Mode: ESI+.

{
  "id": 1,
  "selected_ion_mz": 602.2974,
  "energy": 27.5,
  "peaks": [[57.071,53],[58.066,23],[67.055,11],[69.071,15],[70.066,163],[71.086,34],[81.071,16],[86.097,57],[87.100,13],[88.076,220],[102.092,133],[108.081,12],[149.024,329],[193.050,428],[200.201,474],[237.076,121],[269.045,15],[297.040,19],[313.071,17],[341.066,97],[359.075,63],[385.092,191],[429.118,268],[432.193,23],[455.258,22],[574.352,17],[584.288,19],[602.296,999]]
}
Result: Tentative formulas, best first: C32H44NO10+ 0.69. Assuming C32H44NO10+: main product ions: 584.288 C32H42NO9+, 455.258 C31H35O3+, 429.118 C22H21O9+, 385.092 C20H17O8+, 341.066 C18H13O7+, 297.040 C16H9O6+, 237.076 C12H13O5+, 200.201 C12H26NO+, 193.050 C10H9O4+, 149.024 C8H5O3+, 102.092 C5H12NO+, 88.076 C4H10NO+, 86.097 C5H12N+, 71.086 C5H11+, 70.066 C4H8N+, 58.066 C3H8N+, 57.071 C4H9+. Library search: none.

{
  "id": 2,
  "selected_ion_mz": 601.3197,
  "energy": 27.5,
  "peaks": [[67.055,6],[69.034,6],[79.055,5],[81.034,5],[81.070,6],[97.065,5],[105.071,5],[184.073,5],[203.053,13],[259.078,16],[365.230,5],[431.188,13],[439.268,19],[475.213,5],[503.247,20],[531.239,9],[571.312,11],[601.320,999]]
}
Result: Ion formula probably C28H50NaO12+.
Possible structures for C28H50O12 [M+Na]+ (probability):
- CCCCCCCC=CCCCCCCC(=O)OCC1OC(OC2OC(CO)C(O)C(O)C2O)C(O)C(O)C1O (0.11)
- CCCCCCC=CCCCCCCCC(=O)OCC1OC(OC2(CO)OC(CO)C(O)C2O)C(O)C(O)C1O (0.10)
- CCCCCCC=CCCCCCCCC(=O)OCC1(OC2OC(CO)C(O)C(O)C2O)OC(CO)C(O)C1O (0.03)
- none of these (0.76)
Annotated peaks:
- 601.320 precursor
- 571.312 C27H48NaO11+ (CH2O lost)
- 503.247 C22H40NaO11+ (C6H10O lost)
- 439.268 C22H40NaO7+
- 365.230 C19H34NaO5+
- 203.053 C6H12NaO6+
- 184.073 C9H12O4+•
- 105.071 C8H9+
- 97.065 C6H9O+
- 81.070 C6H9+
- 81.034 C5H5O+
- 79.055 C6H7+
- 69.034 C4H5O+
- 67.055 C5H7+

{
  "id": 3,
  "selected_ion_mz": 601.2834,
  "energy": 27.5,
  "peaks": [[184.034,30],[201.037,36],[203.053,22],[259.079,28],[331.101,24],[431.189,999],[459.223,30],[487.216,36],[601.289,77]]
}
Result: Tentative formulas, best first: C27H46NaO13+ 0.73. Top candidate: [M+Na]+ of C27H46O13. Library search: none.

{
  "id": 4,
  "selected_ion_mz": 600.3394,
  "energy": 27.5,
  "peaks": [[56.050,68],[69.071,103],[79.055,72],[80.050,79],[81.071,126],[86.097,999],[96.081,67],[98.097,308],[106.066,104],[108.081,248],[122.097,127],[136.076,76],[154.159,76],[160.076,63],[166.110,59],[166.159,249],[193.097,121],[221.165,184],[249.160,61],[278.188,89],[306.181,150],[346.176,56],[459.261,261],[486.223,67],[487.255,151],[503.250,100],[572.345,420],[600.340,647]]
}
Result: Likely formula C31H45N5O7 ([M+H]+, ion C31H46N5O7+).
Annotated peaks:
- 600.340 precursor
- 572.345 C30H46N5O6+ (CO lost)
- 503.250 C25H35N4O7+ (C6H11N lost)
- 487.255 C25H35N4O6+
- 459.261 C24H35N4O5+
- 346.176 C18H24N3O4+
- 306.181 C16H24N3O3+
- 278.188 C15H24N3O2+
- 249.160 C14H21N2O2+
- 221.165 C13H21N2O+
- 193.097 C10H13N2O2+
- 166.159 C11H20N+
- 160.076 C10H10NO+
- 154.159 C10H20N+
- 136.076 C8H10NO+
- 122.097 C8H12N+
- 108.081 C7H10N+
- 106.066 C7H8N+
- 98.097 C6H12N+
- 96.081 C6H10N+
- 86.097 C5H12N+
- 81.071 C6H9+
- 80.050 C5H6N+
- 79.055 C6H7+
- 69.071 C5H9+
- 56.050 C3H6N+

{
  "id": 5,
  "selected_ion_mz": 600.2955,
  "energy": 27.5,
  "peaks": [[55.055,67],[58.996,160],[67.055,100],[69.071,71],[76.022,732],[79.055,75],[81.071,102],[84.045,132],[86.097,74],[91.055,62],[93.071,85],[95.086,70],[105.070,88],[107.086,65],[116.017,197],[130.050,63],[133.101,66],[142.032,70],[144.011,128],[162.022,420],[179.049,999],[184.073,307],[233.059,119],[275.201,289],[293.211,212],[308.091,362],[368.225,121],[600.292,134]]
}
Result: Low-mass fragments fit 133.101 C10H13+, 130.050 C5H8NO3+, 107.086 C8H11+, 105.070 C8H9+, 95.086 C7H11+, 93.071 C7H9+, 91.055 C7H7+, 86.097 C5H12N+, 84.045 C4H6NO+, 81.071 C6H9+, 79.055 C6H7+. Tentative formulas, best first: C28H46N3O9S+ 0.18. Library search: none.

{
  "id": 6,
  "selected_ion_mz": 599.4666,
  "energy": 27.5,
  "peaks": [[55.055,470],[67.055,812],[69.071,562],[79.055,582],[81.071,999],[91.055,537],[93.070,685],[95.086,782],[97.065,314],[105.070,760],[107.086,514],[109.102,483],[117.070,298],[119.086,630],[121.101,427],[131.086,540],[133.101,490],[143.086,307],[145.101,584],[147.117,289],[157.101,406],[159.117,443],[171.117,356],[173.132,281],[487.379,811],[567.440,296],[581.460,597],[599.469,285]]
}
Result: Ion formula probably C38H63O5+.
Annotated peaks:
- 599.469 precursor
- 581.460 C38H61O4+ (H2O lost)
- 567.440 C37H59O4+ (CH4O lost)
- 487.379 C31H51O4+
- 173.132 C13H17+
- 171.117 C13H15+
- 159.117 C12H15+
- 157.101 C12H13+
- 147.117 C11H15+
- 145.101 C11H13+
- 143.086 C11H11+
- 133.101 C10H13+
- 131.086 C10H11+
- 121.101 C9H13+
- 119.086 C9H11+
- 117.070 C9H9+
- 109.102 C8H13+
- 107.086 C8H11+
- 105.070 C8H9+
- 97.065 C6H9O+
- 95.086 C7H11+
- 93.070 C7H9+
- 91.055 C7H7+
- 81.071 C6H9+
- 79.055 C6H7+
- 69.071 C5H9+
- 67.055 C5H7+
- 55.055 C4H7+

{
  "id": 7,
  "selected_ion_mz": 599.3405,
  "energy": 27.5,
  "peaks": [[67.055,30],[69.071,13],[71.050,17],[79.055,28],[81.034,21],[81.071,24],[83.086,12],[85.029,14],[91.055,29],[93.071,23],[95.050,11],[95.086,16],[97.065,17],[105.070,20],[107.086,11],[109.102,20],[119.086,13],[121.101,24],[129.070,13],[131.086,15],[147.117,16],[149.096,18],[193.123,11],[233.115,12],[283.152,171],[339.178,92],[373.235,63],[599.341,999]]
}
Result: Ion formula probably C29H52NaO11+.
Annotated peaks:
- 599.341 precursor
- 373.235 C21H34NaO4+
- 339.178 C16H28NaO6+
- 283.152 C13H24NaO5+
- 233.115 C12H18NaO3+
- 193.123 C12H17O2+
- 149.096 C10H13O+
- 147.117 C11H15+
- 131.086 C10H11+
- 129.070 C10H9+
- 121.101 C9H13+
- 119.086 C9H11+
- 109.102 C8H13+
- 107.086 C8H11+
- 105.070 C8H9+
- 97.065 C6H9O+
- 95.086 C7H11+
- 95.050 C6H7O+
- 93.071 C7H9+
- 91.055 C7H7+
- 85.029 C4H5O2+
- 83.086 C6H11+
- 81.071 C6H9+
- 81.034 C5H5O+
- 79.055 C6H7+
- 71.050 C4H7O+
- 69.071 C5H9+
- 67.055 C5H7+

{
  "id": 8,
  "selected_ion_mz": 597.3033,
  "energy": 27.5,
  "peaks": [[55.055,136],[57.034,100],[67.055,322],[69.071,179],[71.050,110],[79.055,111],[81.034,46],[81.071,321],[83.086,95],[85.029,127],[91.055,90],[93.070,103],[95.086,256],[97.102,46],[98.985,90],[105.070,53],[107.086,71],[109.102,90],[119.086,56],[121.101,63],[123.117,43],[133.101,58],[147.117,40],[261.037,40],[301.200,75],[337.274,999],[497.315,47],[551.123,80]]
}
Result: Tentatively the lipid LPI 18:2 (C27H49O12P, [M+H]+).
Annotated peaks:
- 337.274 C21H37O3+
- 261.037 C6H14O9P+
- 147.117 C11H15+
- 133.101 C10H13+
- 123.117 C9H15+
- 121.101 C9H13+
- 119.086 C9H11+
- 109.102 C8H13+
- 107.086 C8H11+
- 105.070 C8H9+
- 98.985 H4O4P+
- 97.102 C7H13+
- 95.086 C7H11+
- 93.070 C7H9+
- 91.055 C7H7+
- 85.029 C4H5O2+
- 83.086 C6H11+
- 81.071 C6H9+
- 81.034 C5H5O+
- 79.055 C6H7+
- 71.050 C4H7O+
- 69.071 C5H9+
- 67.055 C5H7+
- 57.034 C3H5O+
- 55.055 C4H7+

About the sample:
Species named by the depositors: Calystegia hederacea
Acquired on: Q Exactive
Dataset: Reference metabolome of Calystegia hederacea, several tissues, redundant spectra removed
